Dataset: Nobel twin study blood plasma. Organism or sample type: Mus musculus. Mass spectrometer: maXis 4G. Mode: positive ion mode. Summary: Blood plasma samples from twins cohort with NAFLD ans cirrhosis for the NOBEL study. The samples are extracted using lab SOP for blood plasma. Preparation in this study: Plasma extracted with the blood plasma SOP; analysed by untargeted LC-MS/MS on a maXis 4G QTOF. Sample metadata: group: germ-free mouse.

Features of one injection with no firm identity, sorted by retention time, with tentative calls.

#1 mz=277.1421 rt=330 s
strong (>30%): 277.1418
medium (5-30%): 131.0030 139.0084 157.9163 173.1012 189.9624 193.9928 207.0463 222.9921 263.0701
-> Tentative composition C14H22NaO4+. This ion alone may not settle the call. Some main peaks are unassigned, so the spectrum may be mixed.

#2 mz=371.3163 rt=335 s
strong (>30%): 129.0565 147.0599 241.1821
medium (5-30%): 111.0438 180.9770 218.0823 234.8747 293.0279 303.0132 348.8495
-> Ion formula C22H43O4+; adduct and structure open. This scan alone may not settle the call. Some main peaks are unassigned, so the spectrum may be mixed.

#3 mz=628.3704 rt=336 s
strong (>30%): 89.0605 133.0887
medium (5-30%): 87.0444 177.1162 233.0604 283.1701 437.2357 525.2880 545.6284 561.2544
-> Tentative composition C32H54NO11+.
